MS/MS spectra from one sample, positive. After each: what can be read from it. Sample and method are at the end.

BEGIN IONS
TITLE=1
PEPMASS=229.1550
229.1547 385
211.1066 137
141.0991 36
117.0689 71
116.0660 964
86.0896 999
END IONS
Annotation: C11H21N2O3+; most likely C11H20N2O3 as [M+H]+. No structure assigned. Some main peaks are unassigned, so the spectrum may be mixed. Eluted at 0.7 min.

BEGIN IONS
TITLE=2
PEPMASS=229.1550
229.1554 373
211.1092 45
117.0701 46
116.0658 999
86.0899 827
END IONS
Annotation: Ion formula probably C11H21N2O3+. This scan alone may not settle the call. Some main peaks are unassigned, so the spectrum may be mixed. Eluted at 0.7 min.

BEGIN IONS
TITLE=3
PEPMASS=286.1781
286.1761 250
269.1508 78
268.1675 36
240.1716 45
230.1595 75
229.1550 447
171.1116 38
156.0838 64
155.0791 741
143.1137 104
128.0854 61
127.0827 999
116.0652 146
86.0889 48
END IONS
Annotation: Ion formula C13H24N3O4+; adduct and structure open. This scan alone may not settle the call. Eluted at 0.8 min.

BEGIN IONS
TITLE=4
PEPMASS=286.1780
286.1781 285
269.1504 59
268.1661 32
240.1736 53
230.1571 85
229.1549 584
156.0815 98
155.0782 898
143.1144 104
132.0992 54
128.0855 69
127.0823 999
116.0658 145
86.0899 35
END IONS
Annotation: Ion formula C13H24N3O4+; adduct and structure open. This scan alone may not settle the call. Some main peaks are unassigned, so the spectrum may be mixed. Eluted at 0.8 min.

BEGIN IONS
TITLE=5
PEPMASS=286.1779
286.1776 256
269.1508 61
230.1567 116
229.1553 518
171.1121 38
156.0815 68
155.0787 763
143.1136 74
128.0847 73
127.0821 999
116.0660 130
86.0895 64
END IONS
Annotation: Ion formula C13H24N3O4+; adduct and structure open. This scan alone may not settle the call. Some main peaks are unassigned, so the spectrum may be mixed. Eluted at 0.8 min.

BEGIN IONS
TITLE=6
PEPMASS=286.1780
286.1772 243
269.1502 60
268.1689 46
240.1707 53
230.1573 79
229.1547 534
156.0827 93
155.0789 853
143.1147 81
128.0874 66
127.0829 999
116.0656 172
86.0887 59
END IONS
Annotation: Ion formula C13H24N3O4+; adduct and structure open. This scan alone may not settle the call. Eluted at 0.8 min.

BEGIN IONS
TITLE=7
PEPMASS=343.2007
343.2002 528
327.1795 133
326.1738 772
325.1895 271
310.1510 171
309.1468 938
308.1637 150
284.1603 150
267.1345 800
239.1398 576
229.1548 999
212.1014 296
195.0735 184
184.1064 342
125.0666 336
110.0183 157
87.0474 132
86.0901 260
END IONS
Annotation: Losses from the precursor: NH3 to 326.1738, H2O to 325.1895, H2O + NH3 to 308.1637. Formula: undetermined. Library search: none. Eluted at 0.8 min.

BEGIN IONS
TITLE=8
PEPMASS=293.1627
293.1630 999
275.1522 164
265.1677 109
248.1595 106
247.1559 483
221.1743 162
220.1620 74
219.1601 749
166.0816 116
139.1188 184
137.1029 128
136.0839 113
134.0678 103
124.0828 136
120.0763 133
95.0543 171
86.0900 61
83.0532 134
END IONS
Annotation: Losses from the precursor: H2O to 275.1522, CO to 265.1677, CH2O2 to 247.1559. Formula: undetermined. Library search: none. Eluted at 0.8 min.

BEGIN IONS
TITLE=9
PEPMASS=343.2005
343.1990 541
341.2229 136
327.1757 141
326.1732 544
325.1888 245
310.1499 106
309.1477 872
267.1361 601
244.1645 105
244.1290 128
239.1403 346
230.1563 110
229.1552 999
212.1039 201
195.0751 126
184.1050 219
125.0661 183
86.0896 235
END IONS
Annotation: Losses from the precursor: NH3 to 326.1732, H2O to 325.1888. Formula: undetermined. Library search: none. Eluted at 0.8 min.

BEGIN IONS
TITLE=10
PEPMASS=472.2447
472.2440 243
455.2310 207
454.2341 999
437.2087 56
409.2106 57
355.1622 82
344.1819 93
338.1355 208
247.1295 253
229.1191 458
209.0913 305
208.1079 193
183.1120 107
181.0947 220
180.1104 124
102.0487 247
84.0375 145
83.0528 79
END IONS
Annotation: Losses from the precursor: H2O to 454.2341. Formula candidates: C25H34N3O6+ (score 0.61, explains 78%). Top candidate: [M+H]+ of C25H33N3O6. Assuming C25H34N3O6+: main product ions: 454.2341 C25H32N3O5+, 437.2087 C25H29N2O5+, 409.2106 C24H29N2O4+, 355.1622 C20H23N2O4+, 247.1295 C10H19N2O5+, 229.1191 C10H17N2O4+, 209.0913 C10H13N2O3+, 208.1079 C10H14N3O2+, 183.1120 C9H15N2O2+. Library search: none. Eluted at 0.8 min.

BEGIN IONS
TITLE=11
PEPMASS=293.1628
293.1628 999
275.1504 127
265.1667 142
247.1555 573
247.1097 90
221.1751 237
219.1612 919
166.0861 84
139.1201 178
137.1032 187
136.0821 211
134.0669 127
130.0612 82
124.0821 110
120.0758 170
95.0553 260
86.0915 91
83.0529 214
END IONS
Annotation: Losses from the precursor: H2O to 275.1504, CO to 265.1667, CH2O2 to 247.1555, C2H2O3 to 219.1612. Formula candidates: C14H21N4O3+ (score 0.48, explains 60%). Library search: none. Eluted at 0.9 min.

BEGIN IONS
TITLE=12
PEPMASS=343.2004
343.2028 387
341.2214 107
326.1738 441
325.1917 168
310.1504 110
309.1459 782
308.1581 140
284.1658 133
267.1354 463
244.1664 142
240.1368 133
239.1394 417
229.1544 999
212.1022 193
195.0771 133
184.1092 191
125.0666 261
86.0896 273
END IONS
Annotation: Losses from the precursor: NH3 to 326.1738. Formula candidates: C20H27N2O3+ (score 0.80, explains 54%). Top candidate: [M+H]+ of C20H26N2O3. Assuming C20H27N2O3+: peaks explained: 326.1738 C20H24NO3+, 325.1917 C20H25N2O2+, 284.1658 C18H22NO2+, 267.1354 C18H19O2+, 240.1368 C16H18NO+, 239.1394 C12H19N2O3+, 229.1544 C11H21N2O3+, 195.0771 C9H11N2O3+. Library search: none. Eluted at 0.9 min.

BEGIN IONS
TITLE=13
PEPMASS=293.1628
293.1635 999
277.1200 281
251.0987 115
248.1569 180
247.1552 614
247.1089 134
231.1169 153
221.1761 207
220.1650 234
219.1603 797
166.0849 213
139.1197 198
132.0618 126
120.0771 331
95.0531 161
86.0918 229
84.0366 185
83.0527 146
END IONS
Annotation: Losses from the precursor: CH2O2 to 247.1552. Formula: undetermined. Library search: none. Eluted at 0.9 min.

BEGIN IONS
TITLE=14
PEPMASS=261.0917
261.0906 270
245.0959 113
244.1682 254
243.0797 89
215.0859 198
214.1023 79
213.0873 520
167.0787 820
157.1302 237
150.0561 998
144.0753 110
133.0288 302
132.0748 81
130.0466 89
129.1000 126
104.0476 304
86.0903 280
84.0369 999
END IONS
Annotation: Losses from the precursor: CH2O2 to 215.0859, CH4S to 213.0873. Formula: undetermined. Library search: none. Eluted at 0.9 min.

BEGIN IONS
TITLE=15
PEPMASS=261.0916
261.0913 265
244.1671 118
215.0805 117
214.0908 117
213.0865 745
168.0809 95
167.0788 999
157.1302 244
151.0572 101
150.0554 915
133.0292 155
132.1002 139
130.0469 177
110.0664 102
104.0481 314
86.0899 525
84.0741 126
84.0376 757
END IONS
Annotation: Ion formula probably C10H17N2O4S+. This spectrum alone may not be enough to confirm it. Some main peaks are unassigned, so the spectrum may be mixed. Eluted at 0.9 min.

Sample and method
Species named by the depositors: Homo sapiens
Acquired on: maXis
Study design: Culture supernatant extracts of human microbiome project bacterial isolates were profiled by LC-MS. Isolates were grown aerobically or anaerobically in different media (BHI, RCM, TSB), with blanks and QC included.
Sample metadata: strain: Lactobacillus crispatus 125-2-CHN; material: culture supernatant; medium: tryptic soy broth; method: C18 reverse phase, positive ESI, maXis Impact HD; extract: SPE, 100% methanol elution; setting: aerobic
Study: HMP cultures full set
Keywords: bacteria, cultures, gut
Accession: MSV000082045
